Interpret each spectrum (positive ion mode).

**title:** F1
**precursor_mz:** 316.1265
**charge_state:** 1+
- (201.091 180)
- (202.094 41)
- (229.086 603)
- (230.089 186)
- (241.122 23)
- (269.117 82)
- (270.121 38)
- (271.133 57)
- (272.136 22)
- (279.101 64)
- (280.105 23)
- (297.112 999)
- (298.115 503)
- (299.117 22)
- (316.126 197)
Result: Probably not a sample metabolite as such: calcium adduct ion, CaC13H26NO3S+. Estimated probability 0.64. It comes off at 5.1 min.

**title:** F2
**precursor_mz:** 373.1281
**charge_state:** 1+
- (111.008 381) = C5H3O3+
- (175.075 861) = C11H11O2+
- (176.079 66)
- (177.055 91) = C10H9O3+
- (243.065 52) = C14H11O4+
- (245.117 999) = C15H17O3+
- (246.121 84)
- (269.117 626) = C17H17O3+
- (270.120 61)
- (271.096 266) = C16H15O4+
- (285.076 465) = C16H13O5+ loss of C4H8O2
- (286.079 48)
- (295.096 258) = C18H15O4+ loss of C2H6O3
- (313.107 84) = C18H17O5+ loss of C2H4O2
- (337.107 240) = C20H17O5+ loss of 2 H2O
- (341.136 104)
- (355.117 86) = C20H19O6+ loss of H2O
- (373.129 45) = precursor
Result: Tentative composition C20H21O7+. Estimated probability 0.59. It comes off at 4.4 min.

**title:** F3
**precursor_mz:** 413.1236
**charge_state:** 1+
- (201.091 72) = C13H13O2+
- (229.086 999) = C14H13O3+
- (230.089 86)
- (271.096 21)
- (323.128 28)
- (331.096 26)
- (349.107 201) = C21H17O5+ loss of CH2O2 + H2O
- (350.110 28)
- (351.086 74) = C20H15O6+ loss of C2H6O2
- (353.066 40) = C19H13O7+ loss of C3H8O
- (353.102 20)
- (367.118 188) = C21H19O6+ loss of CH2O2
- (368.121 29)
- (377.102 43) = C22H17O6+ loss of 2 H2O
- (395.113 246) = C22H19O7+ loss of H2O
- (396.116 43)
- (413.123 33) = precursor
Result: Tentative composition C22H21O8+. Estimated probability 0.66. It comes off at 4.5 min.

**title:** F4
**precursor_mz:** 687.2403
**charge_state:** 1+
- (267.099 53) = C15H16NaO3+
- (293.115 72) = C17H18NaO3+
- (337.104 177) = C18H18NaO5+
- (355.115 999) = C18H20NaO6+
- (356.118 114)
Result: Tentative composition C36H40NaO12+. Estimated probability 0.72. It comes off at 4.6 min.

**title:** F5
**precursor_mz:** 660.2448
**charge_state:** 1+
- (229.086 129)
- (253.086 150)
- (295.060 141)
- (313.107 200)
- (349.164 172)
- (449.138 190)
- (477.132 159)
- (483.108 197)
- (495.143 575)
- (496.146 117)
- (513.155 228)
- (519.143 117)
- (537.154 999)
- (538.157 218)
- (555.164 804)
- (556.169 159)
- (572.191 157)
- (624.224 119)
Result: Mass differences fit 2 H2O to 624.224. Formula: undetermined. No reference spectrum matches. It comes off at 5.4 min.

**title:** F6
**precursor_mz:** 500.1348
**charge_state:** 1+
- (229.086 208)
- (275.104 59) = C17H16NaO2+
- (293.115 426) = C17H18NaO3+
- (294.118 55)
- (297.111 52) = C18H17O4+
- (313.106 40)
- (319.094 96) = C18H16NaO4+
- (323.092 55)
- (325.107 61)
- (337.104 999) = C18H18NaO5+
- (338.108 135)
- (341.102 35)
- (351.086 446)
- (352.090 54)
- (371.092 177) = C18H20NaO5S+
- (412.119 36)
- (458.125 51) = C21H25NNaO7S+ loss of C2H2O
- (500.135 834) = precursor
Result: Tentative composition C23H27NNaO8S+. Another ion of the same compound would help confirm this. Estimated probability 0.84. It comes off at 4.9 min.

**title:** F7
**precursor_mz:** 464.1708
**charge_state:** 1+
- (101.060 26)
- (113.060 36)
- (115.075 27)
- (123.080 30)
- (169.086 31)
- (201.090 65) = C13H13O2+
- (220.060 67) = C11H10NO4+
- (229.086 668) = C14H13O3+
- (230.089 63)
- (271.096 89) = C16H15O4+
- (295.096 47) = C18H15O4+
- (297.112 33)
- (313.107 36)
- (375.054 28)
- (428.149 149) = C26H22NO5+ loss of 2 H2O
- (446.160 999) = C26H24NO6+ loss of H2O
- (447.163 180)
- (464.170 98) = precursor
Result: Likely formula C26H25NO7 ([M+H]+, ion C26H26NO7+). Estimated probability 0.90. It comes off at 4.9 min.

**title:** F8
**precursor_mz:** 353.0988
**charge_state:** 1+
- (201.091 5)
- (229.086 224) = C14H13O3+
- (241.047 49) = C12H10NaO4+
- (255.065 13) = C15H11O4+ loss of C3H7NaO2
- (271.096 69) = C16H15O4+ loss of C2H3NaO2
- (295.096 12) = C18H15O4+ loss of H3NaO2
- (311.089 49) = C16H16NaO5+ loss of C2H2O
- (312.092 5)
- (313.107 106) = C18H17O5+ loss of HNaO
- (335.089 39) = C18H16NaO5+ loss of H2O
- (353.099 999) = precursor
Result: Tentative composition C18H18NaO6+. Estimated probability 0.77. It comes off at 4.7 min.

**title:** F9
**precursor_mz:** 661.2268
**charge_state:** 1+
- (203.106 237) = C13H15O2+
- (229.086 37)
- (243.101 297) = C15H15O3+
- (245.081 71) = C14H13O4+
- (246.084 45)
- (287.091 39)
- (288.095 36)
- (289.107 999) = C16H17O5+
- (290.110 99)
- (297.112 177) = C18H17O4+
- (313.107 163) = C18H17O5+
- (315.122 715) = C18H19O5+
- (316.126 89)
- (329.102 74) = C18H17O6+
- (330.105 80)
- (331.118 644) = C18H19O6+
- (332.121 68)
- (355.115 41)
Result: Tentative composition C36H37O12+. This scan alone may not settle the call. Estimated probability 0.84. It comes off at 4.6 min.

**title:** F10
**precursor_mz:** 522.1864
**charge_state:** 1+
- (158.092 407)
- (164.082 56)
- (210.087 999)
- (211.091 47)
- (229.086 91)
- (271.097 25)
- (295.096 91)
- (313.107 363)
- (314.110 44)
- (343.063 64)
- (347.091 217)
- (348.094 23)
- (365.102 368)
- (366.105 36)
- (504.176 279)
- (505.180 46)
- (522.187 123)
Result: Mass differences fit H2O to 504.176. Formula candidates: C27H28N3O8+, score 0.58. If right, neutral C27H27N3O8, [M+H]+. Assuming C27H28N3O8+: fragments: 504.176 C27H26N3O7+, 365.102 C21H17O6+, 347.091 C21H15O5+, 313.107 C18H17O5+, 295.096 C18H15O4+, 229.086 C14H13O3+, 210.087 C9H12N3O3+, 164.082 C8H10N3O+, 158.092 C6H12N3O2+. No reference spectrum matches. It comes off at 4.5 min.

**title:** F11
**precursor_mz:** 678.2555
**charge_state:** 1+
- (229.086 245) = C14H13O3+
- (230.090 28)
- (243.065 37)
- (261.076 23)
- (271.096 239) = C16H15O4+
- (272.100 24)
- (313.107 999) = C18H17O5+
- (314.110 124)
- (323.091 22)
- (331.117 40)
- (515.206 21)
Result: Tentative composition C36H40NO12+. Estimated probability 0.63. It comes off at 4.8 min.
Chance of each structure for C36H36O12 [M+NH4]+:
  Tricholomenyn E, C=C(C#CC1=CC(OC(C)=O)C(O)C(OC(=O)C(C)=CCCC(=C)C#Cc2cc(OC(C)=O)cc(O)c2O)C1=O)CCC=C(C)C(=O)O, p=0.08
  Tricholomenyn C, C=C(C#CC1=CC(OC(C)=O)C(O)C(OC(=O)C(C)=CCCC(=C)C#CC2=CC(OC(C)=O)C3OC3C2=O)C1=O)CCC=C(C)C(=O)O, p=0.04
  something else, p=0.88

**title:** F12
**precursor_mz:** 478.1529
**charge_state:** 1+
- (201.091 28)
- (229.086 170) = C14H13O3+
- (245.117 20)
- (271.133 33)
- (279.101 22)
- (297.112 999) = C18H17O4+
- (298.115 108)
- (315.122 921) = C18H19O5+
- (316.126 111)
Result: Tentative composition C23H28NO8S+. Estimated probability 0.86. It comes off at 4.9 min.

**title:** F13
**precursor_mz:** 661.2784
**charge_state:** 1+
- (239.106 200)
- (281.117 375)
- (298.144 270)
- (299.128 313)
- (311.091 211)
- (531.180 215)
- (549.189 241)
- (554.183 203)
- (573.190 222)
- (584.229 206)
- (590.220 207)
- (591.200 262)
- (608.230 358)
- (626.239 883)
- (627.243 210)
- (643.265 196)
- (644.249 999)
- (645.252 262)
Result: Formula candidates: C36H42ClN4O6+, score 0.08. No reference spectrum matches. It comes off at 5.1 min.

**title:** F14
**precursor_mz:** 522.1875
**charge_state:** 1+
- (158.092 283) = C6H12N3O2+
- (172.990 89)
- (210.087 999) = C9H12N3O3+
- (211.091 50)
- (215.001 69)
- (229.086 74) = C14H13O3+
- (289.107 70) = C16H17O5+
- (295.096 79) = C18H15O4+
- (313.107 194) = C18H17O5+
- (324.123 59) = C19H18NO4+
- (325.107 328) = C19H17O5+
- (331.117 60) = C18H19O6+
- (333.079 44)
- (347.091 313) = C21H15O5+
- (361.074 53)
- (365.102 318) = C21H17O6+
- (504.176 139) = C27H26N3O7+ loss of H2O
- (522.187 129) = precursor
Result: Tentative composition C27H28N3O8+. Another ion of the same compound would help confirm this. Estimated probability 0.50. It comes off at 4.4 min.

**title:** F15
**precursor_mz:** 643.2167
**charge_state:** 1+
- (201.091 24)
- (229.086 616) = C14H13O3+
- (230.089 41)
- (243.065 31)
- (255.065 33)
- (271.096 422) = C16H15O4+
- (272.099 45)
- (295.096 46) = C18H15O4+
- (313.107 999) = C18H17O5+
- (314.110 102)
Result: Tentative composition C36H35O11+. Another ion of the same compound would help confirm this. Estimated probability 0.88. It comes off at 4.8 min.

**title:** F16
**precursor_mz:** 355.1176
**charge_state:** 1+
- (111.008 29) = C5H3O3+
- (175.075 30) = C11H11O2+
- (189.054 58) = C11H9O3+
- (245.117 152)
- (246.120 15)
- (259.060 37) = C14H11O5+ loss of C6H8O
- (267.101 52) = C17H15O3+ loss of C3H4O3
- (269.117 112) = C17H17O3+ loss of C3H2O3
- (271.096 68) = C16H15O4+ loss of C4H4O2
- (277.071 71) = C14H13O6+ loss of C6H6
- (292.102 23)
- (295.096 124) = C18H15O4+ loss of C2H4O2
- (311.125 19)
- (313.107 19) = C18H17O5+ loss of C2H2O
- (319.096 23) = C20H15O4+ loss of 2 H2O
- (336.092 24)
- (337.107 143) = C20H17O5+ loss of H2O
- (355.118 999) = precursor
Result: Likely formula C20H18O6 ([M+H]+, ion C20H19O6+). Estimated probability 0.96. It comes off at 4.4 min.

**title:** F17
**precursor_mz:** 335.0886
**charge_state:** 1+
- (101.060 10) = C5H9O2+
- (109.065 8) = C7H9O+
- (113.060 11) = C6H9O2+
- (115.075 11) = C6H11O2+
- (123.080 10) = C8H11O+
- (169.086 8)
- (293.078 159) = C16H14NaO4+ loss of C2H2O
- (294.082 15)
- (295.115 8)
- (317.078 24) = C18H14NaO4+ loss of H2O
- (335.089 999) = precursor
Result: Likely formula C18H16O5 ([M+Na]+, ion C18H16NaO5+). Estimated probability 0.86. It comes off at 5.2 min.

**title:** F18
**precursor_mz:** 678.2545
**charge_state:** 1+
- (203.106 229) = C13H15O2+
- (243.101 86) = C15H15O3+
- (289.107 468) = C16H17O5+
- (290.110 44)
- (295.096 25)
- (313.107 179) = C18H17O5+
- (315.123 21)
- (329.102 22)
- (331.117 999) = C18H19O6+
- (332.121 102)
Result: Tentative composition C36H40NO12+. Estimated probability 0.57. It comes off at 4.6 min.

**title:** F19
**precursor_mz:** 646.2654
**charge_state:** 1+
- (299.128 199) = C18H19O4+
- (313.107 265) = C18H17O5+
- (331.117 444) = C18H19O6+
- (517.185 556) = C30H29O8+
- (529.185 334) = C31H29O8+
- (539.169 148)
- (541.222 162) = C33H33O7+
- (557.180 999) = C32H29O9+ loss of C4H11NO
- (558.183 243)
- (559.233 207) = C33H35O8+ loss of C3H5NO2
- (569.217 425) = C34H33O8+ loss of C2H7NO2
- (573.175 624) = C32H29O10+ loss of C4H11N
- (574.211 247)
- (583.232 163) = C35H35O8+ loss of CH5NO2
- (611.227 479) = C36H35O9+ loss of H2O + NH3
- (628.253 275) = C36H38NO9+ loss of H2O
- (629.236 470) = C36H37O10+ loss of NH3
- (646.275 262)
Result: Tentative composition C36H40NO10+. Estimated probability 0.62. It comes off at 5.1 min.

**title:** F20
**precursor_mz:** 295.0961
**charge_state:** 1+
- (109.065 8) = C7H9O+
- (109.101 7)
- (123.042 13)
- (123.080 25)
- (195.099 13)
- (207.099 8)
- (219.138 7)
- (226.098 27) = C15H14O2+•
- (227.107 87)
- (237.110 23)
- (251.107 8) = C17H15O2+ loss of CO2
- (253.086 123) = C16H13O3+ loss of C2H2O
- (254.090 11)
- (266.057 14) = C16H10O4+•
- (267.101 44) = C17H15O3+ loss of CO
- (271.096 10)
- (278.117 65)
- (295.096 999) = precursor
Result: Tentative composition C18H15O4+. Estimated probability 0.88. It comes off at 4.8 min.

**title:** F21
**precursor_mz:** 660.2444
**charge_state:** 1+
- (229.086 168) = C14H13O3+
- (239.107 216) = C16H15O2+
- (261.076 338) = C14H13O5+
- (281.117 154) = C18H17O3+
- (282.125 160) = C18H18O3+•
- (298.144 999) = C18H20NO3+
- (299.128 173) = C18H19O4+
- (299.148 133)
- (313.107 117) = C18H17O5+
- (345.097 495) = C18H17O7+
- (481.164 168) = C30H25O6+
- (499.175 170) = C30H27O7+
- (523.174 311) = C32H27O7+
- (541.184 132) = C32H29O8+
- (565.186 490) = C34H29O8+ loss of C2H9NO3
- (583.196 447) = C34H31O9+ loss of C2H7NO2
- (607.196 417) = C36H31O9+ loss of 2 H2O + NH3
- (625.206 459) = C36H33O10+ loss of H2O + NH3
Result: Tentative composition C36H38NO11+. Estimated probability 0.59. It comes off at 4.9 min.

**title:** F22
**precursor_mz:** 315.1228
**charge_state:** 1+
- (201.091 110) = C13H13O2+
- (229.086 429) = C14H13O3+ loss of C4H6O2
- (230.089 50)
- (255.101 35)
- (269.117 74) = C17H17O3+ loss of CH2O2
- (271.133 40)
- (278.117 33)
- (279.101 54) = C18H15O3+ loss of 2 H2O
- (297.112 999) = C18H17O4+ loss of H2O
- (298.115 115)
- (315.122 327) = precursor
Result: Likely formula C18H18O5 ([M+H]+, ion C18H19O5+). Estimated probability 0.88. It comes off at 4.5 min.

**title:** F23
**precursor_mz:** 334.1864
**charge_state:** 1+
- (101.060 749) = C5H9O2+
- (109.065 557) = C7H9O+
- (111.044 233) = C6H7O2+
- (111.080 359) = C7H11O+
- (113.060 999) = C6H9O2+
- (115.075 504) = C6H11O2+
- (123.080 475) = C8H11O+
- (131.070 699) = C6H11O3+
- (137.096 318) = C9H13O+
- (141.091 170) = C8H13O2+
- (149.060 405) = C9H9O2+
- (169.086 522) = C9H13O3+
- (203.106 650) = C13H15O2+
- (204.110 553)
- (229.086 167)
- (298.143 176)
- (315.159 921)
- (316.163 791)
Result: Likely formula C15H24O7 ([M+NH4]+, ion C15H28NO7+). This scan alone may not settle the call. Estimated probability 0.75. It comes off at 4.4 min.

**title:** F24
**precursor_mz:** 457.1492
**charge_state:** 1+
- (163.039 47) = C9H7O3+
- (201.091 126) = C13H13O2+
- (227.106 20)
- (229.086 999) = C14H13O3+
- (230.089 85)
- (255.065 76) = C15H11O4+
- (271.096 82) = C16H15O4+
- (298.158 100)
- (347.127 22)
- (361.107 22)
- (365.138 22)
- (373.107 25)
- (377.138 62) = C23H21O5+ loss of CH4O4
- (391.117 354) = C23H19O6+ loss of CH6O3
- (392.121 55)
- (403.117 30)
- (421.128 79) = C24H21O7+ loss of 2 H2O
- (439.138 66) = C24H23O8+ loss of H2O
Result: Tentative composition C24H25O9+. Estimated probability 0.69. It comes off at 4.5 min.

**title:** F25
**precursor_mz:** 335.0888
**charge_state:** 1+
- (101.060 29) = C5H9O2+
- (109.065 22) = C7H9O+
- (111.044 10) = C6H7O2+
- (111.080 12) = C7H11O+
- (113.060 29) = C6H9O2+
- (115.075 28) = C6H11O2+
- (123.080 35) = C8H11O+
- (125.060 10) = C7H9O2+
- (131.070 11) = C6H11O3+
- (169.086 17)
- (231.092 13)
- (269.175 12)
- (293.078 162) = C16H14NaO4+ loss of C2H2O
- (293.135 16)
- (294.082 16)
- (295.116 20)
- (317.078 26) = C18H14NaO4+ loss of H2O
- (335.089 999) = precursor
Result: Likely formula C18H16O5 ([M+Na]+, ion C18H16NaO5+). Estimated probability 0.86. It comes off at 5.4 min.

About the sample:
Source: Streptomyces sp.
Mass spectrometer: Q Exactive
Preparation in this study: Strains grown 14 days at 28 C on solid ISP-2 in 96-deep-well plates, extracted with methanol by sonication, dried, redissolved in 50% methanol. Kinetex C18 UHPLC, Q Exactive, positive mode DDA.
Sample metadata: method: C18 reversed phase, positive mode DDA, Q Exactive; time: 14 days; material: culture extract; extract: methanol; medium: ISP-2 agar
Project: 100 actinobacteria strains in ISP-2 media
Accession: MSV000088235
